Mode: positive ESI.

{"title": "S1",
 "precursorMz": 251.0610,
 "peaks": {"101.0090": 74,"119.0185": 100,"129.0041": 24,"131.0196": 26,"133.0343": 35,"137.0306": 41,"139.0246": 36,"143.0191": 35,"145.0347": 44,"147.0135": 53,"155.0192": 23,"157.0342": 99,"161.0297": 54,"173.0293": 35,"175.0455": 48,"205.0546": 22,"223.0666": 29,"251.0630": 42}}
Precursor loses CO to 223.0666, CH2O2 to 205.0546, C5H8O4 to 119.0185. Eluted at 14 s.

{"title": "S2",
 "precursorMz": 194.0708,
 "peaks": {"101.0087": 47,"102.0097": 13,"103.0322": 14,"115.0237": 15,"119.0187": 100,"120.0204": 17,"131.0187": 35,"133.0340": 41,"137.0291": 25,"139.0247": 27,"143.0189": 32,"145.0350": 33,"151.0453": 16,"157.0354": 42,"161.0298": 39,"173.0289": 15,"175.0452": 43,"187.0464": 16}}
No confident match or formula. Eluted at 16 s.

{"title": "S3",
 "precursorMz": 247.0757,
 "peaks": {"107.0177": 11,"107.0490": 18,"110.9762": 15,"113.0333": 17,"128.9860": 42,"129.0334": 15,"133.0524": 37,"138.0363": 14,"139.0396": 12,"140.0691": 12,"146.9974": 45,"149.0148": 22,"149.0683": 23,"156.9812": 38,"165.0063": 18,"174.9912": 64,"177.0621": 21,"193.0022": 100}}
By mass alone: 139.0396 C7H7O3+, 107.0490 C7H7O+. Eluted at 23 s.

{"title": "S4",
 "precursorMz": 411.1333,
 "peaks": {"105.0575": [19, "C7H7N+•"],"106.0649": [22, "C7H8N+"],"118.0648": [9, "C8H8N+"],"122.0604": [12, "C7H8NO+"],"124.0871": [40, "C6H10N3+"],"186.0327": [8, "C6H8N3O2S+"],"196.0970": [25, "C10H14NO3+"],"204.0441": 59,"206.0821": [15, "C11H12NO3+"],"208.0971": [15, "C11H14NO3+"],"222.0761": [100, "C11H12NO4+ loss of C6H11N3O2S"],"223.0783": 13,"224.0913": [48, "C11H14NO4+ loss of C6H9N3O2S"],"225.0961": 8,"240.0861": [20, "C11H14NO5+ loss of C6H9N3OS"],"288.0538": [19, "C11H14NO6S+ loss of C6H9N3"],"351.1126": [11, "C15H19N4O4S+ loss of C2H4O2"],"411.1339": [40, "C17H23N4O6S+ (precursor)"]}}
C17H23N4O6S+; most likely C17H22N4O6S as [M+H]+. No structure assigned. Estimated probability 0.81. Eluted at 152 s.
Candidates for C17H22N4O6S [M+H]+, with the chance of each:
  11% Cc1cc(C)nc(NS(=O)(=O)c2ccc(NCC(=O)C(O)C(O)CO)cc2)n1 (in silico)
  89% none of these

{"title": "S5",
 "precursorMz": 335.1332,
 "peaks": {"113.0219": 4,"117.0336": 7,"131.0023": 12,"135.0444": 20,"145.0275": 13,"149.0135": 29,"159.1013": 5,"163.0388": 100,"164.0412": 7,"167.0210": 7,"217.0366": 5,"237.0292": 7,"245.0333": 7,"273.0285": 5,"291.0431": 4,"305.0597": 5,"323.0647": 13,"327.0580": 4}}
Tentative formulas, best first: C14H23O9+ 0.17. Eluted at 126 s.

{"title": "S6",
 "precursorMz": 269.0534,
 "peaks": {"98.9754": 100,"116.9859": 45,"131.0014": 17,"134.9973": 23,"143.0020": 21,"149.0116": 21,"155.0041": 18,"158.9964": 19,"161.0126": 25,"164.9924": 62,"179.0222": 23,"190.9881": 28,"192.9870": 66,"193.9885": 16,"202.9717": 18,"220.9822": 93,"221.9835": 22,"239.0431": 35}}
Likely calcium adduct ion: CaC6H14N4O4Na+. Estimated probability 0.57. Eluted at 13 s.

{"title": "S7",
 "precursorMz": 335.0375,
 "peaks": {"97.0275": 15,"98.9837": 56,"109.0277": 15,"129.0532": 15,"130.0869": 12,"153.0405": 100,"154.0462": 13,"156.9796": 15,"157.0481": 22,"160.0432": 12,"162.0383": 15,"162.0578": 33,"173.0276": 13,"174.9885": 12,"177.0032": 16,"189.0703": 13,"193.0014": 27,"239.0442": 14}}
By mass alone: 130.0869 C6H12NO2+. Eluted at 21 s.

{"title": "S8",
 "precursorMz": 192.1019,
 "peaks": {"72.9382": 4,"105.0698": [5, "C8H9+ loss of C3H5NO2"],"106.0676": 10,"107.0480": 14,"107.0718": 18,"108.0797": 19,"132.0823": 4,"134.0604": [27, "C8H8NO+ loss of C3H6O"],"134.9730": 5,"135.0448": [16, "C8H7O2+ loss of C3H7N"],"149.0122": 4,"149.0829": [28, "C9H11NO+•"],"150.0919": [49, "C9H12NO+ loss of C2H2O"],"164.9865": 7,"192.1024": [100, "C11H14NO2+ (precursor)"]}}
Ion formula probably C11H14NO2+. This spectrum alone may not be enough to confirm it. Estimated probability 0.84. Eluted at 149 s.

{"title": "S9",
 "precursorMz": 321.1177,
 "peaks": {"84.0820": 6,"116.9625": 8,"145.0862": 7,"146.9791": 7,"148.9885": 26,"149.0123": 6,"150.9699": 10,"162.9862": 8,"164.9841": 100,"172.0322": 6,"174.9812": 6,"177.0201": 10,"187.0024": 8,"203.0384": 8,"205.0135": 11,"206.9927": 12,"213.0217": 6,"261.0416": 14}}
Ion formula probably C13H21O9+. This ion alone may not settle the call. Some main peaks are unassigned, so the spectrum may be mixed. Eluted at 73 s.

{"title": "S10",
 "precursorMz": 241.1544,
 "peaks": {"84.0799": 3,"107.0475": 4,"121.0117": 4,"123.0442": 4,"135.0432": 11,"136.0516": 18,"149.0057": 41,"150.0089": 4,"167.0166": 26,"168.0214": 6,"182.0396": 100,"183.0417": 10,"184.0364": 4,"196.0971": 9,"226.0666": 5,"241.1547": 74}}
Ion formula C12H21N2O3+; adduct and structure open. A better scan would help confirm this. Some main peaks are unassigned, so the spectrum may be mixed. Eluted at 26 s.

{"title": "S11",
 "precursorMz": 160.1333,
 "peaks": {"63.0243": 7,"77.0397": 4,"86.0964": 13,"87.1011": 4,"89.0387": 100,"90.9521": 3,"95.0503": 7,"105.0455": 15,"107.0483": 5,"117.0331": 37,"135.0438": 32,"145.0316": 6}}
Ion formula probably C8H18NO2+. Some main peaks are unassigned, so the spectrum may be mixed. Eluted at 128 s.

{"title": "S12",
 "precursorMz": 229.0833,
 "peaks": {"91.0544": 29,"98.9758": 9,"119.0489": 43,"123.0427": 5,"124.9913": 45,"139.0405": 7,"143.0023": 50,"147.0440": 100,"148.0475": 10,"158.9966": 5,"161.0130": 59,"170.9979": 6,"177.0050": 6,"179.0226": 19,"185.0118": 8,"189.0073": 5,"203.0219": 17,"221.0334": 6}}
By mass alone: 119.0489 C8H7O+, 91.0544 C7H7+. Eluted at 161 s.

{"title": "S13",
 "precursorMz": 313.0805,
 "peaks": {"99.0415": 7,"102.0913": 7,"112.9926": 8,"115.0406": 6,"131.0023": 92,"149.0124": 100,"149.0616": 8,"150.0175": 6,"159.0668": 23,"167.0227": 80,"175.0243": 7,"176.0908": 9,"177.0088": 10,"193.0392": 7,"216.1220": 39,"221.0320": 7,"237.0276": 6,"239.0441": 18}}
Reads as metal adduct ion. Estimated probability 0.83. Eluted at 93 s.

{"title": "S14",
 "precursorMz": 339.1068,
 "peaks": {"119.0495": [17, "C8H7O+"],"147.0443": [100, "C9H7O2+ loss of C7H12O6"],"148.0479": 11,"149.0121": 4}}
C16H19O8+; most likely C16H18O8 as [M+H]+. No structure assigned. A better scan would help confirm this. Estimated probability 0.74. Eluted at 89 s.

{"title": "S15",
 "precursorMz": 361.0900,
 "peaks": {"119.0503": [20, "C8H7O+"],"127.0392": 4,"143.0023": 3,"145.0272": 5,"147.0441": [100, "C9H7O2+"],"148.0473": 19,"161.0079": 3,"169.0281": 7,"170.9961": 4,"177.0560": 9,"197.0433": [9, "C7H10NaO5+ loss of C9H8O3"],"215.0514": 11,"249.0274": 3,"257.0320": 11,"258.0369": 5,"315.0861": 5,"343.0805": [6, "C16H16NaO7+ loss of H2O"],"361.0899": [33, "C16H18NaO8+ (precursor)"]}}
Tentatively O=C(C=Cc1ccc(O)cc1)OC1CC(O)(C(=O)O)CC(O)C1O or a related isomer (C16H18O8, [M+Na]+). A better scan would help confirm this. Estimated probability 0.68. Eluted at 162 s.
Candidates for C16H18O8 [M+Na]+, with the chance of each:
  36% O=C(C=Cc1ccc(O)cc1)OC1CC(O)(C(=O)O)CC(O)C1O
  10% 4-P-Coumaroylquinic acid, O=C(C=Cc1ccc(O)cc1)OC1C(O)CC(O)(C(=O)O)CC1O
  3% O=C(C=Cc1ccc(O)cc1)OC(=O)C1(O)CC(O)C(O)C(O)C1
  51% none of these

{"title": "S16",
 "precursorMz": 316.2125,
 "peaks": {"81.0692": [8, "C6H9+"],"84.0806": 4,"102.0922": [100, "C5H12NO+"],"103.0922": 3,"115.0393": [10, "C5H7O3+"],"123.1167": [29, "C9H15+ loss of C7H15NO5"],"124.1197": 3,"128.1077": [10, "C7H14NO+ loss of C9H16O4"],"131.0012": 3,"147.0442": [5, "C9H7O2+ loss of C7H23NO3"],"149.0118": 8,"149.0582": 4,"158.0826": 3,"158.9968": 3,"163.0394": [4, "C9H7O3+ loss of C7H23NO2"],"167.0208": 3,"316.2117": [15, "C16H30NO5+ (precursor)"]}}
C16H30NO5+; most likely C16H29NO5 as [M+H]+. No structure assigned. Class: Fatty Acyls. Estimated probability 0.86. Eluted at 138 s.
Candidates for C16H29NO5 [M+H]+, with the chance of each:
  21% COC(=O)CCC(=O)OCCN1C(C)(C)CC(O)CC1(C)C
  6% COC(=O)CCC(=O)OC1CC(C)(C)N(CCO)C(C)(C)C1 (in silico)
  73% none of these

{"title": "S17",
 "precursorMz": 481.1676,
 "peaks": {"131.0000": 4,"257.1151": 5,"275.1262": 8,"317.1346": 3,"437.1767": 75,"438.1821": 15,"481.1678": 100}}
C21H30NaO11+; most likely C21H30O11 as [M+Na]+. No structure assigned. Eluted at 109 s.

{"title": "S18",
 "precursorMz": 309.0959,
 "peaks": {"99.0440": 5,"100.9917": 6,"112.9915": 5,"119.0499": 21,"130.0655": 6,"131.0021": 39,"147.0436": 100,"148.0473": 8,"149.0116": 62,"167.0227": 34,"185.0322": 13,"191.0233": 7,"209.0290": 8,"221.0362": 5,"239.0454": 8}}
Ion formula probably C15H17O7+. Some main peaks are unassigned, so the spectrum may be mixed. Eluted at 138 s.

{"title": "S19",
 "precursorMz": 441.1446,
 "peaks": {"97.0307": 8,"108.0448": [52, "C6H6NO+"],"121.0515": [13, "C5H5N4+"],"122.0584": 10,"124.0869": [47, "C6H10N3+ (piece *Nc1nc(C)cc(C)n1)"],"134.0614": 8,"145.0501": 14,"150.0555": [18, "C8H8NO2+"],"156.0117": [29, "C6H6NO2S+"],"186.0334": 22,"204.0430": 97,"205.0470": 8,"238.1079": [15, "C12H16NO4+"],"254.1028": [48, "C12H16NO5+ (piece *c1ccc(NC2OC(CO)C(O)C(O)C2O)cc1)"],"279.0926": [12, "C14H17NO3S+•"],"318.0654": [24, "C12H16NO7S+ (piece *S(=O)(=O)c1ccc(NC2OC(CO)C(O)C(O)C2O)cc1)"],"321.0987": [20, "C17H13N4O3+ loss of CH12O4S"],"441.1448": [100, "C18H25N4O7S+ (precursor)"]}}
[M+H]+ of C18H24N4O7S, probably Cc1cc(C)nc(NS(=O)(=O)c2ccc(NC3OC(CO)C(O)C(O)C3O)cc2)n1. Class: Benzene and substituted derivatives. Estimated probability 0.75. Eluted at 59 s.
Candidates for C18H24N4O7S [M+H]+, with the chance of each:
  75% Cc1cc(C)nc(NS(=O)(=O)c2ccc(NC3OC(CO)C(O)C(O)C3O)cc2)n1
  25% none of these

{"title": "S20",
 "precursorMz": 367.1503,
 "peaks": {"130.0650": [5, "C9H8N+"],"132.0810": 4,"144.0803": [11, "C10H10N+"],"146.0605": [26, "C9H8NO+"],"147.0637": 4,"149.0126": 4,"156.0808": [4, "C11H10N+"],"159.0910": [5, "C10H11N2+"],"160.0770": 4,"167.0233": 4,"188.0706": [100, "C11H10NO2+ loss of C6H13NO5"],"189.0737": 6,"195.1097": 8,"205.0971": [6, "C11H13N2O2+ loss of C6H10O5"],"230.0808": [43, "C13H12NO3+ loss of C4H11NO4"],"231.0812": 5,"332.1125": [4, "C17H18NO6+ loss of H2O + NH3"],"350.1235": [10, "C17H20NO7+ loss of NH3"]}}
Tentatively 1-beta-D-Glucopyranosyl-L-tryptophan, NC(Cc1cn(C2OC(CO)C(O)C(O)C2O)c2ccccc12)C(=O)O or a related isomer (C17H22N2O7, [M+H]+). Estimated probability 0.61. Eluted at 30 s.
Candidates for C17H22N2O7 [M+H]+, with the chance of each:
  29% Tryptophan 2-C-mannoside, NC(Cc1c(C2OC(CO)C(O)C(O)C2O)[nH]c2ccccc12)C(=O)O
  9% 1-beta-D-Glucopyranosyl-L-tryptophan, NC(Cc1cn(C2OC(CO)C(O)C(O)C2O)c2ccccc12)C(=O)O
  4% NC(Cc1c[nH]c2ccccc12)C(=O)OC1C(O)OC(CO)C(O)C1O
  58% none of these

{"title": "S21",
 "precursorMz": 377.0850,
 "peaks": {"117.0354": 8,"131.0017": 6,"135.0441": [14, "C8H7O2+"],"145.0263": [9, "C7H6NaO2+"],"149.0119": 13,"163.0397": [100, "C9H7O3+"],"164.0396": 8,"165.0559": 5,"167.0221": 9,"179.0303": 12,"185.0193": 5,"197.0428": [15, "C7H10NaO5+ loss of C9H8O4"],"215.0510": 23,"273.0285": 9,"305.0530": 11,"323.0621": 21,"359.0661": 7,"377.0859": [90, "C16H18NaO9+ (precursor)"]}}
Tentatively Chlorogenic Acid, O=C(C=Cc1ccc(O)c(O)c1)OC1CC(O)(C(=O)O)CC(O)C1O (C16H18O9, [M+Na]+). Class: Organooxygen compounds. A better scan would help confirm this. Estimated probability 0.69. Eluted at 122 s.
Candidates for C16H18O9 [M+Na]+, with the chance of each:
  69% Chlorogenic Acid, O=C(C=Cc1ccc(O)c(O)c1)OC1CC(O)(C(=O)O)CC(O)C1O
  5% Cryptochlorogenic acid, O=C(C=Cc1ccc(O)c(O)c1)OC1C(O)CC(O)(C(=O)O)CC1O
  3% 1-Caffeoylquinic acid, O=C(C=Cc1ccc(O)c(O)c1)OC1(C(=O)O)CC(O)C(O)C(O)C1
  23% none of these

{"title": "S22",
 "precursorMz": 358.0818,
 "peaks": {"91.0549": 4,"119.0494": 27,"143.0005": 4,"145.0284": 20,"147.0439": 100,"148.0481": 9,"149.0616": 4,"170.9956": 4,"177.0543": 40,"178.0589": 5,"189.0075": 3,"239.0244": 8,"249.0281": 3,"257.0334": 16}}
No confident match or formula. Eluted at 163 s.

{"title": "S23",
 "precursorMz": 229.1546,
 "peaks": {"70.0657": [15, "C4H8N+ loss of C7H13NO3"],"96.0819": 7,"114.0543": [9, "C5H8NO2+ loss of C6H13NO"],"124.0758": [5, "C7H10NO+ loss of C4H11NO2"],"142.0862": [100, "C7H12NO2+ loss of C4H9NO"],"143.0896": 5,"149.0115": 3,"149.0654": 3,"182.0268": 9,"229.1540": [71, "C11H21N2O3+ (precursor)"]}}
Tentatively Tmap, CC(C(=O)N1CCCC1C(=O)[O-])[N+](C)(C)C (C11H21N2O3, [M]+). A better scan would help confirm this. Estimated probability 0.63. Eluted at 24 s.
Candidates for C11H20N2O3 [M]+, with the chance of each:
  63% Tmap, CC(C(=O)N1CCCC1C(=O)[O-])[N+](C)(C)C
  37% none of these

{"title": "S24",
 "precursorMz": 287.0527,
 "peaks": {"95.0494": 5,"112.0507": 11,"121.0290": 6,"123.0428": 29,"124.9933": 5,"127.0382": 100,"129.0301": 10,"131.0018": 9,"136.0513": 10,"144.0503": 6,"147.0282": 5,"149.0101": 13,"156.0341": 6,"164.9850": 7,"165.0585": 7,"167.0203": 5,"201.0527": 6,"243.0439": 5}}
By mass alone: 112.0507 C4H6N3O+, 95.0494 C6H7O+. Eluted at 29 s.

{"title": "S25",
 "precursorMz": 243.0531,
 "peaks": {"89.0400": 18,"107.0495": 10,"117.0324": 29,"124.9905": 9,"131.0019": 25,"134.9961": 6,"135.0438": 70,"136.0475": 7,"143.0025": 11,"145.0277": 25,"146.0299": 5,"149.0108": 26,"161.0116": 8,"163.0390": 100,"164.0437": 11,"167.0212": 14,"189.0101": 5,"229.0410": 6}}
Likely calcium adduct ion: CaC7H13N3O4+. Estimated probability 0.68. Eluted at 122 s.

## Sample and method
Sample origin: Malus domestica
Acquired on: maXis
Preparation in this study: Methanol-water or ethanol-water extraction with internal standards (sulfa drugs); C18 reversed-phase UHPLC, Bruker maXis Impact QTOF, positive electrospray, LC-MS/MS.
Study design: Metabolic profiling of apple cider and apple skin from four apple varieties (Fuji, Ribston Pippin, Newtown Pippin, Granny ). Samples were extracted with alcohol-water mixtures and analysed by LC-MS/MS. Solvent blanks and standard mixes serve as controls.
Sample metadata: material: apple cider; strain: Ribston Pippin
Repository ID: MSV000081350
